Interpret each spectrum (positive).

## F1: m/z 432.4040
high, 20-100%: 397.366 [C25H49O3+ loss of H2O + NH3] / 415.380 [C25H51O4+ loss of NH3]
mid, 5-20%: 323.330 [C22H43O+] / 341.346
low, 0-5%: 57.072 / 83.087 / 95.085 / 109.102 / 237.082 / 305.318
Call: A weak lead: MG 22:0, C25H50O4, [M+NH4]+. Elutes at 5.7 min.

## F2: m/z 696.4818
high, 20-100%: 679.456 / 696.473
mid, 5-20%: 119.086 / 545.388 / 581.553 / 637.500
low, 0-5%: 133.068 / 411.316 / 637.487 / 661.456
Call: Neutral losses: NH3 to 679.456. Fragments with one fitting formula: 119.086 C9H11+. No confident formula. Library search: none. Elutes at 5.7 min.

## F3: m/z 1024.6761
high, 20-100%: 520.508 / 1006.652 / 1024.676 [C52H98NO18+ (precursor)]
mid, 5-20%: 264.268 [C18H34N+] / 502.499 [C34H64NO+] / 538.521 / 682.556 / 830.543 [C40H80NO16+] / 844.604 [C42H86NO15+] / 844.643 / 862.619
low, 0-5%: 538.500 / 964.464 / 966.447
Call: Ion formula C52H98NO18+; adduct and structure open. Likely class: Sphingolipids. This scan alone may not settle the call. Elutes at 5.8 min.

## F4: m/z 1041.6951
high, 20-100%: 520.505 / 1006.666 [C52H96NO17+ loss of H2O + NH3] / 1024.679 [C52H98NO18+ loss of NH3]
mid, 5-20%: 264.267 [C18H34N+] / 502.499 [C34H64NO+] / 538.519 / 844.603 [C42H86NO15+]
low, 0-5%: 682.551 / 700.579 / 862.623 [C46H88NO13+] / 956.526 / 1041.702 [C52H101N2O18+ (precursor)]
Call: C52H101N2O18+; most likely C52H97NO18 as [M+NH4]+. No structure assigned. Likely class: Sphingolipids. Elutes at 5.8 min.
Candidates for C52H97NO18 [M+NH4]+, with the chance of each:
CCCCCCCCCCCCCC=CC(O)C(COC1OC(CO)C(OC2OC(CO)C(OC3OC(CO)C(O)C(O)C3O)C(O)C2O)C(O)C1O)NC(=O)CCCCCCCCCCCCCCC, p=30%
iGb3Cer d18:0/16:1, CCCCCCCCCC=CCCCCC(=O)NC(COC1OC(CO)C(OC2OC(CO)C(O)C(OC3OC(CO)C(O)C(O)C3O)C2O)C(O)C1O)C(O)CCCCCCCCCCCCCCC, p=9%
CCCCCCCCCCCCCC=CC(O)C(COC1OC(COC2OC(COC3OC(CO)C(O)C(O)C3O)C(O)C(O)C2O)C(O)C(O)C1O)NC(=O)CCCCCCCCCCCCCCC, p=6%
CCCCCCCCCCC=CCCCCCCCCCCCC(=O)NC(COC1OC(CO)C(OC2OC(CO)C(OC3OC(CO)C(O)C(O)C3O)C(O)C2O)C(O)C1O)C(O)CCCCCCC, p=3%
something else, p=52%

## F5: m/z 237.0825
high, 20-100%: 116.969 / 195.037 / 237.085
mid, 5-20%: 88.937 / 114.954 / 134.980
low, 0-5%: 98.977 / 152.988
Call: Likely calcium adduct ion: CaC8H21O3S+. Elutes at 5.8 min.

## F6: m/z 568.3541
high, 20-100%: 439.203 [C26H32O4P+] / 495.264 [C30H40O4P+ loss of C4H11N] / 551.326 [C34H48O4P+ loss of NH3]
mid, 5-20%: 327.075 / 383.139 [C22H24O4P+] / 568.358 [C34H51NO4P+ (precursor)]
Call: C34H51NO4P+; most likely C34H47O4P as [M+NH4]+. No structure assigned. Elutes at 5.8 min.
Candidates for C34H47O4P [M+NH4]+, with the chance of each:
bis(2,4-ditert-butylphenyl) phenyl phosphate, CC(C)(C)c1ccc(OP(=O)(Oc2ccccc2)Oc2ccc(C(C)(C)C)cc2C(C)(C)C)c(C(C)(C)C)c1, p=22%
CC(C)(C)c1ccc(OP(=O)(Oc2ccc(C(C)(C)C)cc2)Oc2ccc(C(C)(C)C)cc2C(C)(C)C)cc1 (in silico), p=12%
something else, p=66%

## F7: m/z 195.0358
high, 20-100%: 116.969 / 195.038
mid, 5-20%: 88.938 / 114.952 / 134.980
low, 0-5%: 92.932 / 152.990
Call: Reads as inorganic or metal-containing ion. Elutes at 5.8 min.

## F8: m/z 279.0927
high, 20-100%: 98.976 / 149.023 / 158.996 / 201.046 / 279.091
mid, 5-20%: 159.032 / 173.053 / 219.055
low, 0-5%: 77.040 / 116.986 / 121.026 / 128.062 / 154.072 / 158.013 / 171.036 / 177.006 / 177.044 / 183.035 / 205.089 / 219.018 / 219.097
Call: Triphenylphosphine oxide, O=P(c1ccccc1)(c1ccccc1)c1ccccc1 or a close isomer (C18H15OP, [M+H]+). Elutes at 5.8 min.

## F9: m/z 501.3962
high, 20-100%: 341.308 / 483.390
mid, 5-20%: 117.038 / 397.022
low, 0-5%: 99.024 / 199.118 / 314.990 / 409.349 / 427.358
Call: Formula candidates: C29H57O4S+ (75% of fragment height). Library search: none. Elutes at 5.8 min.

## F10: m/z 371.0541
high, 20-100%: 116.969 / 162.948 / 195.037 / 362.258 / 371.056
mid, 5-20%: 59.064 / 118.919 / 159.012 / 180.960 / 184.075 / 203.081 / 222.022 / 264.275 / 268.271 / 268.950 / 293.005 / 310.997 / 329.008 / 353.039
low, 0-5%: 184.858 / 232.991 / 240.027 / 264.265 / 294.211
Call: Reads as metal adduct ion. This scan alone may not settle the call. Elutes at 5.9 min.

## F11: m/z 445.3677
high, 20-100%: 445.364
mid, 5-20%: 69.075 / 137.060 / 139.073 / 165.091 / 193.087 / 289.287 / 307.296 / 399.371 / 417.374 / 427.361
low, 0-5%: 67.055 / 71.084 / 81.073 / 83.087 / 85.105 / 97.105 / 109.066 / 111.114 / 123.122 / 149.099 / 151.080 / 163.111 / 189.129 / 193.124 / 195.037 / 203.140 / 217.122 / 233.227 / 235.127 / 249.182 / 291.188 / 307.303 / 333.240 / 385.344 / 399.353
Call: Best ion formula, uncertain: C29H49O3+. Elutes at 5.9 min.

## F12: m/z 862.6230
high, 20-100%: 264.269 [C18H34N+] / 520.507 [C34H66NO2+] / 844.612 [C46H86NO12+ loss of H2O] / 862.621 [C46H88NO13+ (precursor)]
mid, 5-20%: 502.495 [C34H64NO+] / 538.518 [C34H68NO3+] / 682.559 [C40H76NO7+] / 804.550 [C42H78NO13+ loss of C4H10]
low, 0-5%: 282.279 / 490.498 / 700.566 / 802.539
Call: A weak lead: Hex2Cer 34:1;O2, C46H87NO13, [M+H]+. Elutes at 5.9 min.

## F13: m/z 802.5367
high, 20-100%: 802.534 [C44H78NNaO8P+ (precursor)]
mid, 5-20%: 619.468 / 743.461 [C41H69NaO8P+ loss of C3H9N]
low, 0-5%: 146.981 [C2H5NaO4P+] / 597.487 / 780.548 / 781.558
Call: Probably PC 36:5, C44H78NO8P, as [M+Na]+. Elutes at 6.0 min.

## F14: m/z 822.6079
high, 20-100%: 184.073 [C5H15NO4P+] / 764.556 [C44H79NO7P+ loss of C3H6O] / 822.597 [C47H85NO8P+ (precursor)]
Call: Best ion formula, uncertain: C47H85NO8P+. Elutes at 6.3 min.

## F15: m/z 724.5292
high, 20-100%: 361.275 [C23H37O3+] / 364.262 / 583.509 [C39H67O3+] / 724.527 [C41H75NO7P+ (precursor)]
mid, 5-20%: 484.283 [C25H43NO6P+]
low, 0-5%: 203.180 [C15H23+] / 266.284 [C18H36N+] / 269.227 [C20H29+] / 279.268 [C19H35O+] / 438.298 / 706.518 [C41H73NO6P+ loss of H2O]
Call: A weak lead: PE O-36:5, C41H74NO7P, [M+H]+. Elutes at 6.8 min.

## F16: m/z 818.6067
high, 20-100%: 184.074 [C5H15NO4P+] / 818.602 [C48H85NO7P+ (precursor)]
mid, 5-20%: 760.582
low, 0-5%: 125.000 / 815.977
Call: C48H85NO7P+; most likely C48H84NO7P as [M+H]+. No structure assigned. Elutes at 6.8 min.

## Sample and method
Species: Homo sapiens
Run details: material: fasted plasma; method: positive mode QTOF; clinical group: bipolar disorder (type I)
Dataset: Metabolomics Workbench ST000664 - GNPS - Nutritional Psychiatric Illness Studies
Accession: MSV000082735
